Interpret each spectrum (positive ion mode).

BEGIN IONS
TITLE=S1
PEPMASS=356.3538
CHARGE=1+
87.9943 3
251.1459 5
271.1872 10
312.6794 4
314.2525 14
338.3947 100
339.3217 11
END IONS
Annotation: Tentative composition C22H46NO2+. Much of the strong signal is not assigned to this ion. Elutes at 28.0 min.

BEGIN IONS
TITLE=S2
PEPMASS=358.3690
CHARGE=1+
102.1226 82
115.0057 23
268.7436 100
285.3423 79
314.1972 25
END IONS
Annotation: Tentative composition C22H48NO2+. Elutes at 28.3 min.

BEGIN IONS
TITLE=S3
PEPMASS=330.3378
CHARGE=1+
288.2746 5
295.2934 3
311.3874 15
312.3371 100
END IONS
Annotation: The ion is C20H44NO2+. Much of the strong signal is not assigned to this ion. Elutes at 28.2 min.

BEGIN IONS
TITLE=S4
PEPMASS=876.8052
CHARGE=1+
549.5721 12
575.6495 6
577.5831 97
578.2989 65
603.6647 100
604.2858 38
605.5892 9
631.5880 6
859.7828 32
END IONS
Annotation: Tentative composition C55H106NO6+. Elutes at 28.2 min.

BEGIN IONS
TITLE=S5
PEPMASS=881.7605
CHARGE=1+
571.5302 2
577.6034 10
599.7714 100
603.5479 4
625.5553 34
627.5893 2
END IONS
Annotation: The ion is C55H102NaO6+. This scan alone may not settle the call. Much of the strong signal is not assigned to this ion. Elutes at 28.2 min.

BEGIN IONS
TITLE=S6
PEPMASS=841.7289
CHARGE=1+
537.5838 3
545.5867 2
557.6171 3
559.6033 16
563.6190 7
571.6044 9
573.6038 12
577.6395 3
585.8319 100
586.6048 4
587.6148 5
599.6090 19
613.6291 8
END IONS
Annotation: The ion is C52H98NaO6+. This scan alone may not settle the call. Much of the strong signal is not assigned to this ion. Elutes at 28.0 min.

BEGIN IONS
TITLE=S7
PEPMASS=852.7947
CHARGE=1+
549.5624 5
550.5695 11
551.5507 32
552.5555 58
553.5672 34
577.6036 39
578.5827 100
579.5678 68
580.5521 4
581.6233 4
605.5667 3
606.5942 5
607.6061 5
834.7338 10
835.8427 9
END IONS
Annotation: Tentative composition C53H104NO6+. The selected precursor is its M+2 isotope peak. Elutes at 28.3 min.

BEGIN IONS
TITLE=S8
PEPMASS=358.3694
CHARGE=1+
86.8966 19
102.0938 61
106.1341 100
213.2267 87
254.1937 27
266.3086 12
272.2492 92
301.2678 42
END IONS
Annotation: Tentative composition C22H48NO2+. Elutes at 28.0 min.

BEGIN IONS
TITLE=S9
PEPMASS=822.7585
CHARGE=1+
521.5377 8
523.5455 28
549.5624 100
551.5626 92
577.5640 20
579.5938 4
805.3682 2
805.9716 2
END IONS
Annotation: Tentative composition C51H100NO6+. Elutes at 27.9 min.
Assigned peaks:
  523.5455 C35H71O2+
  549.5624 C37H73O2+

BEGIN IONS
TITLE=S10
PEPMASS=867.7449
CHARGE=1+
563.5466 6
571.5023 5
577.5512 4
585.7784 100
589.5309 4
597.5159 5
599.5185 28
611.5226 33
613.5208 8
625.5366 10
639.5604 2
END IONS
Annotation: The ion is C54H100NaO6+. This scan alone may not settle the call. Elutes at 28.0 min.

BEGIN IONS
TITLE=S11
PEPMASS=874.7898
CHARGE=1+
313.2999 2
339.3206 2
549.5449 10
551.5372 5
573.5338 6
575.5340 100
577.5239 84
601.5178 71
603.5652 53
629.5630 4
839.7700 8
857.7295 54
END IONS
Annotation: The ion is C55H104NO6+. Elutes at 27.9 min.

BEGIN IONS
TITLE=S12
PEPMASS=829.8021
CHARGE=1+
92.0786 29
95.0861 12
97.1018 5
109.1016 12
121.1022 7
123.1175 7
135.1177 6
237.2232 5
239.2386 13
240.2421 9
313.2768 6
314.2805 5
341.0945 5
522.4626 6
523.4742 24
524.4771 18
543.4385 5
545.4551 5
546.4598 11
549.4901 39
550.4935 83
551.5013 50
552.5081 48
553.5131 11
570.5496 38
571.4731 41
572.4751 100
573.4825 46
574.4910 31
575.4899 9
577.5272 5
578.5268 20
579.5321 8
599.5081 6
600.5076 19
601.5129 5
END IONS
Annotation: By mass alone: 135.1177 C10H15+, 123.1175 C9H15+, 121.1022 C9H13+, 109.1016 C8H13+, 97.1018 C7H13+, 95.0861 C7H11+. Elutes at 27.9 min.

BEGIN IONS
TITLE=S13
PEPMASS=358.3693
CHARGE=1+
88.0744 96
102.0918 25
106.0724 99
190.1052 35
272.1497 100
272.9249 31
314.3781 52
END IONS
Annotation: Tentative composition C22H48NO2+. Elutes at 28.2 min.

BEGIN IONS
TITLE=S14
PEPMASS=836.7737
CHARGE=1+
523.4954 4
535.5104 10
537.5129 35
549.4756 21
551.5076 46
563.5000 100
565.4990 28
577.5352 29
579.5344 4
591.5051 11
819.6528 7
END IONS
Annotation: The ion is C52H102NO6+. Elutes at 28.1 min.

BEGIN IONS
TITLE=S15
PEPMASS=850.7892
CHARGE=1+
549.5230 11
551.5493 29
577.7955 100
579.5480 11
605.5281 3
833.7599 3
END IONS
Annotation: Tentative composition C53H104NO6+. This scan alone may not settle the call. Much of the strong signal is not assigned to this ion. Elutes at 28.3 min.

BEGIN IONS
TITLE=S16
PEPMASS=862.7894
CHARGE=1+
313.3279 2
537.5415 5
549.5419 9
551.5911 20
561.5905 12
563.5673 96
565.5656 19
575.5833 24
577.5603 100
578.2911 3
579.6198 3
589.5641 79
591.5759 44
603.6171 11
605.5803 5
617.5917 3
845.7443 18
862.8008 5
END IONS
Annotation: Tentative composition C54H104NO6+. Elutes at 28.1 min.

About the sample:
Source: Homo sapiens
Acquired on: LTQ Orbitrap Velos
Sample: material: cells; treatment: viral protein orf7a plasmid; time: 48 h; strain: HEK293T
Title: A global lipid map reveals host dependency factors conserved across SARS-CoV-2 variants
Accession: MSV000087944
